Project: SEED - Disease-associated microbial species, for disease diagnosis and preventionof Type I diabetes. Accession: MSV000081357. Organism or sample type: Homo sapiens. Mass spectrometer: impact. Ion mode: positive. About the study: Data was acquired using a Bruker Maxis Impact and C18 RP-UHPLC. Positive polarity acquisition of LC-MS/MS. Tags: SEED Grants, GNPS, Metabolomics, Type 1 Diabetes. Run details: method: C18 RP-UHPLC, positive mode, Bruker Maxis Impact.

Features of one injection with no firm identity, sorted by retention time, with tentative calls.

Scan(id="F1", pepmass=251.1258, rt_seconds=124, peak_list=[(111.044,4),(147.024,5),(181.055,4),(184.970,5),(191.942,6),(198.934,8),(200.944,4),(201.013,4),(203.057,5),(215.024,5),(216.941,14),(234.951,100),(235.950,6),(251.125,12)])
C12H20NaO4+; most likely C12H20O4 as [M+Na]+. No structure assigned. Much of the strong signal is not assigned to this ion.

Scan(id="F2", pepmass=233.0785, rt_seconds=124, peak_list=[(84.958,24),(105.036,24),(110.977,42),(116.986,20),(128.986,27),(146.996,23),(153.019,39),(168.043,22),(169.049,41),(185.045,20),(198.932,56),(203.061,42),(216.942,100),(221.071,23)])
The ion is C11H14NaO4+. This ion alone may not settle the call. Much of the strong signal is not assigned to this ion.

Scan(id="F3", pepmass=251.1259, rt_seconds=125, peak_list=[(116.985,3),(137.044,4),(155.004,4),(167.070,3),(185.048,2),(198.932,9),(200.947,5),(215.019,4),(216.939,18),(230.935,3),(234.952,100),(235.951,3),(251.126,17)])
C12H20NaO4+; most likely C12H20O4 as [M+Na]+. No structure assigned. Much of the strong signal is not assigned to this ion.

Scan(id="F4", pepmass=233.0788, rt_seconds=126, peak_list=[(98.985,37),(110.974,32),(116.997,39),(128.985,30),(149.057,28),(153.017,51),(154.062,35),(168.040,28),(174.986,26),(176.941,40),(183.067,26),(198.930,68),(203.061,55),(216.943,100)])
The ion is C11H14NaO4+. This ion alone may not settle the call. Much of the strong signal is not assigned to this ion.

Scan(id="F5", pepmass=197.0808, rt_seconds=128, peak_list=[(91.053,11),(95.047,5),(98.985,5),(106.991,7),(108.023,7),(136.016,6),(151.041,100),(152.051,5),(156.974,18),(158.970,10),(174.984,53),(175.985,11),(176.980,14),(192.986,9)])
Tentative composition C10H13O4+. Confidence 0.64.
Assigned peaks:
- 151.041 C8H7O3+ (C2H6O lost)
- 91.053 C7H7+
Candidates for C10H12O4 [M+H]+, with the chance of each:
- Ethyl vanillate, CCOC(=O)c1ccc(O)c(OC)c1 0.29
- not listed 0.71

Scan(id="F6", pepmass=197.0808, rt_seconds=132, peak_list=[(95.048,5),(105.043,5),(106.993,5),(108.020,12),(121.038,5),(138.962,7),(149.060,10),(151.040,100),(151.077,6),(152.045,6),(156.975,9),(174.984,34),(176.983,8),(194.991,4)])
Tentative composition C10H13O4+. Confidence 0.64.
Assigned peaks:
- 151.077 C9H11O2+ (CH2O2 lost)
- 151.040 C8H7O3+ (C2H6O lost)
- 149.060 C9H9O2+ (CH4O2 lost)
- 95.048 C6H7O+
Candidates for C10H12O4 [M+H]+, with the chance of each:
- Ethyl vanillate, CCOC(=O)c1ccc(O)c(OC)c1 0.29
- not listed 0.71

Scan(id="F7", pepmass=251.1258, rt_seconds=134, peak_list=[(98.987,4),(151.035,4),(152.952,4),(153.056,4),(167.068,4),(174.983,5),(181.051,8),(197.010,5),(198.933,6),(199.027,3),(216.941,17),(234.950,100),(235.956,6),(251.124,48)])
C12H20NaO4+; most likely C12H20O4 as [M+Na]+. No structure assigned. Much of the strong signal is not assigned to this ion.

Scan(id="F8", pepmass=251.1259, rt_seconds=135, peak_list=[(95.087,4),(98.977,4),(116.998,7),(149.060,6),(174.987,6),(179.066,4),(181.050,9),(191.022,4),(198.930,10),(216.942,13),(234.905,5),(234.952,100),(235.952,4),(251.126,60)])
C12H20NaO4+; most likely C12H20O4 as [M+Na]+. No structure assigned. Much of the strong signal is not assigned to this ion.

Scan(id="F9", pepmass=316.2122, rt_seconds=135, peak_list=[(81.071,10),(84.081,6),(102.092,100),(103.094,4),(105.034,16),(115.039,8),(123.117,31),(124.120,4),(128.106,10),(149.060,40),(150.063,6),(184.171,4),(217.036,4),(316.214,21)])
C16H30NO5+; most likely C16H29NO5 as [M+H]+. No structure assigned. Class: Fatty Acyls. Confidence 0.88.
Assigned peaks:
- 316.214 C16H30NO5+ precursor
- 184.171 C11H22NO+
- 149.060 C9H9O2+
- 128.106 C7H14NO+
- 123.117 C9H15+
- 115.039 C5H7O3+
- 105.034 C7H5O+
- 102.092 C5H12NO+
- 84.081 C5H10N+
- 81.071 C6H9+
Candidates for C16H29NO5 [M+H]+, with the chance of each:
- COC(=O)CCC(=O)OCCN1C(C)(C)CC(O)CC1(C)C 0.21
- COC(=O)CCC(=O)OC1CC(C)(C)N(CCO)C(C)(C)C1 (in silico) 0.06
- not listed 0.73

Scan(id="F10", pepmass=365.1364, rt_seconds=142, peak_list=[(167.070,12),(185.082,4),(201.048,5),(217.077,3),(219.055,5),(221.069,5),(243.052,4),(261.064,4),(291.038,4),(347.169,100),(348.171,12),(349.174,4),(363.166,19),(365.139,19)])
The ion is C20H22NaO5+. This ion alone may not settle the call. Much of the strong signal is not assigned to this ion.

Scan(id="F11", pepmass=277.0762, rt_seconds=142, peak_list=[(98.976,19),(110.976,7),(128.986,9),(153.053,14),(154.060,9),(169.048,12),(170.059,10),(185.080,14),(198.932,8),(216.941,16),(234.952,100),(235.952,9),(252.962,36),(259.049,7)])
Tentative composition C12H13N4O2S+. A better scan would help confirm this. Much of the strong signal is not assigned to this ion.

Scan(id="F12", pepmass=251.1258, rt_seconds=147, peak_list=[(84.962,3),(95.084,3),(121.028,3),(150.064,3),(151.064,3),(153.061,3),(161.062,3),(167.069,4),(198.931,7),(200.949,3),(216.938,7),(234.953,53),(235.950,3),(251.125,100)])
C12H20NaO4+; most likely C12H20O4 as [M+Na]+. No structure assigned.

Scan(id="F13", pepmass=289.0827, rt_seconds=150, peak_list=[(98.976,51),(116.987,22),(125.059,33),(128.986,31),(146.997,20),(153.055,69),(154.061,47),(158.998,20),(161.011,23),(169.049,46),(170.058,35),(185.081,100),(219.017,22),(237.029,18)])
Tentative composition C12H19KNaO4+. This ion alone may not settle the call. Much of the strong signal is not assigned to this ion.

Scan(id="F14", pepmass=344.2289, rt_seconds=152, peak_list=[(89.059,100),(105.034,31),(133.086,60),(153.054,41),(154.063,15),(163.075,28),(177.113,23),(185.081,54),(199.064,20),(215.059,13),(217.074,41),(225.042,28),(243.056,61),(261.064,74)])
[M+NH4]+ of C14H30O8; a weak lead is heptaethylene glycol, OCCOCCOCCOCCOCCOCCOCCO or something close to it. Confidence 0.70.
Assigned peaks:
- 185.081 C9H13O4+
- 177.113 C8H17O4+
- 163.075 C10H11O2+
- 153.054 C8H9O3+
- 133.086 C6H13O3+
- 105.034 C7H5O+
- 89.059 C4H9O2+
Candidates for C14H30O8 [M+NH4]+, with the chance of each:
- heptaethylene glycol, OCCOCCOCCOCCOCCOCCOCCO 0.32
- not listed 0.68

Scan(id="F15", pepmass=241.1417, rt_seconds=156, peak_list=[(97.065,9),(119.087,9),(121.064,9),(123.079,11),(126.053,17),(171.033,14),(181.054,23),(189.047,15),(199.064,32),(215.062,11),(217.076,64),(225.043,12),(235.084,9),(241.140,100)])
No confident match or formula.

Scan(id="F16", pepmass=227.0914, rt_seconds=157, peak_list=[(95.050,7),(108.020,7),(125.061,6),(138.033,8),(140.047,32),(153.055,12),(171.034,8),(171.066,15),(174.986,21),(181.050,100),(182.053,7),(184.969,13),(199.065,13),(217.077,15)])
C11H15O5+; most likely C11H14O5 as [M+H]+. No structure assigned. Confidence 0.79.
Assigned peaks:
- 181.050 C9H9O4+ (C2H6O lost)
- 171.066 C8H11O4+ (C3H4O lost)
- 153.055 C8H9O3+ (C3H6O2 lost)
- 125.061 C7H9O2+
- 95.050 C6H7O+

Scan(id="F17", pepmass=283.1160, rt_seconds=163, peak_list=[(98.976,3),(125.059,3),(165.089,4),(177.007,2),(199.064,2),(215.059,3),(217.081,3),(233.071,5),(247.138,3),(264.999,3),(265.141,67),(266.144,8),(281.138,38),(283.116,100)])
Tentative composition C14H19O6+. The call may need more than this one scan.

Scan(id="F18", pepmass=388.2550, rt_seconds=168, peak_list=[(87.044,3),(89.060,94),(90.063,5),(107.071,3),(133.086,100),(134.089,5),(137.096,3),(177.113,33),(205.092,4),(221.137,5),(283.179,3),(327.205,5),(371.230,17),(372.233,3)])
Likely Octaethylene glycol, OCCOCCOCCOCCOCCOCCOCCOCCO (C16H34O9, [M+NH4]+). Class: Organooxygen compounds. Confidence 0.87.
Assigned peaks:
- 371.230 C16H35O9+ (NH3 lost)
- 327.205 C14H31O8+ from *OCCOCCOCCOCCOCCOCCOCCO
- 177.113 C8H17O4+ from *CCOCCOCCOCCO
- 133.086 C6H13O3+ from *CCOCCOCCO
- 89.060 C4H9O2+ from *CCOCCO
Candidates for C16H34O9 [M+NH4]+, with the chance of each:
- Octaethylene glycol, OCCOCCOCCOCCOCCOCCOCCOCCO 0.87
- not listed 0.13

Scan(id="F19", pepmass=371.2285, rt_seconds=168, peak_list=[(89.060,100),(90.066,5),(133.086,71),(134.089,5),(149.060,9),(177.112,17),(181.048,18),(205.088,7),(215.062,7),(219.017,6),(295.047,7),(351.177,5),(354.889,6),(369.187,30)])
Tentative composition C16H35O9+. Confidence 0.64.
Assigned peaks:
- 181.048 C9H9O4+
- 177.112 C8H17O4+
- 149.060 C9H9O2+
- 133.086 C6H13O3+
- 89.060 C4H9O2+

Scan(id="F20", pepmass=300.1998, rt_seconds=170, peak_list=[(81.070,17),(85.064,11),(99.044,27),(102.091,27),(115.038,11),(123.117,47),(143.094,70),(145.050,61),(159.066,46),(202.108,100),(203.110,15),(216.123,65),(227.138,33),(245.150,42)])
Tentative composition C12H30NO7+. The call may need more than this one scan. Confidence 0.64.
Assigned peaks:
- 216.123 C10H18NO4+ (C2H12O3 lost)
- 202.108 C9H16NO4+ (C3H14O3 lost)
- 159.066 C7H11O4+
- 145.050 C6H9O4+
- 123.117 C9H15+
- 115.038 C5H7O3+
- 99.044 C5H7O2+
- 85.064 C5H9O+
- 81.070 C6H9+

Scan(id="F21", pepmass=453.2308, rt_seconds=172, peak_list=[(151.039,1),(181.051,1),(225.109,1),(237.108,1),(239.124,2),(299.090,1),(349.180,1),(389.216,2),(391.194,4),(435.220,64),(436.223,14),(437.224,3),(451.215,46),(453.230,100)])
Precursor loses H2O to 435.220. Candidate ion formulas, none certain: C18H38NaO11+ (score 0.23, explains 87%).

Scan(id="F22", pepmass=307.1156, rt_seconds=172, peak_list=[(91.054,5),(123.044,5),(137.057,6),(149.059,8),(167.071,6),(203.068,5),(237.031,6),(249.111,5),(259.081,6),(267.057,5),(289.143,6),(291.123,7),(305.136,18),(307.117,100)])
Not annotated.

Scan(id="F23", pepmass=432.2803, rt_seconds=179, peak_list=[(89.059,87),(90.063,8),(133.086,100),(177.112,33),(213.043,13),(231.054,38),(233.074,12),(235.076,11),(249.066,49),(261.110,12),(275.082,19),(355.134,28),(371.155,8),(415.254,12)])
Likely Nonaethylene glycol, OCCOCCOCCOCCOCCOCCOCCOCCOCCO (C18H38O10, [M+NH4]+). Confidence 0.80.
Assigned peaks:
- 415.254 C18H39O10+ (NH3 lost)
- 177.112 C8H17O4+ from *CCOCCOCCOCCO
- 133.086 C6H13O3+ from *CCOCCOCCO
- 89.059 C4H9O2+ from *CCOCCO
Candidates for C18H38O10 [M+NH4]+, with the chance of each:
- Nonaethylene glycol, OCCOCCOCCOCCOCCOCCOCCOCCOCCO 0.80
- not listed 0.20

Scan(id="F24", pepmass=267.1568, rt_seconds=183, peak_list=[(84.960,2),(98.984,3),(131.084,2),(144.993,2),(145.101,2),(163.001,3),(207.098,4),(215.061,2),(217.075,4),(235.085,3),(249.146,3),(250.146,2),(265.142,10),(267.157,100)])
Tentative composition C13H24NaO4+. A better scan would help confirm this.

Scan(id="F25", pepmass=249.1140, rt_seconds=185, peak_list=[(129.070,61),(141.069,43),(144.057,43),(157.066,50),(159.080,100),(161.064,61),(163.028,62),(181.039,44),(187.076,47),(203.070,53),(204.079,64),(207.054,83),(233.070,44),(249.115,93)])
Tentative composition C14H17O4+. Confidence 0.57.
Assigned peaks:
- 249.115 C14H17O4+ precursor
- 203.070 C12H11O3+ (C2H6O lost)
- 187.076 C12H11O2+ (C2H6O2 lost)
- 159.080 C11H11O+ (C3H6O3 lost)
- 157.066 C11H9O+ (C3H8O3 lost)
- 141.069 C11H9+
- 129.070 C10H9+

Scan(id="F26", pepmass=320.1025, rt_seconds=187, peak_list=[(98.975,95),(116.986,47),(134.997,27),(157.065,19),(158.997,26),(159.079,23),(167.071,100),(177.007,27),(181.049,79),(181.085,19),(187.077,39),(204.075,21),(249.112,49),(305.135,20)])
Unknown.

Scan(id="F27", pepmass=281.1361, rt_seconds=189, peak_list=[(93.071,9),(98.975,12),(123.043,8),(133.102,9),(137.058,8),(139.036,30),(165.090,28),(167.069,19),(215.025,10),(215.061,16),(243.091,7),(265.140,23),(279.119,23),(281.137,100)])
Low-mass fragments fit 93.071 C7H9+.

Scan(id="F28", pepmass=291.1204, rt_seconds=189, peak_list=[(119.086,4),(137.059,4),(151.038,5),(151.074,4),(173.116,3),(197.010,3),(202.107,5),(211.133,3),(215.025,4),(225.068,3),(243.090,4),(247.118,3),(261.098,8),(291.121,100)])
Unassigned.

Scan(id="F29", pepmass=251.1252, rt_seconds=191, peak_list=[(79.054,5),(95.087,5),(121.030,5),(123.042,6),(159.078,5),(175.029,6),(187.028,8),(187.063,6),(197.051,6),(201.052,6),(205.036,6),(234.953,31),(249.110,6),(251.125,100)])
Low-mass fragments fit 95.087 C7H11+.
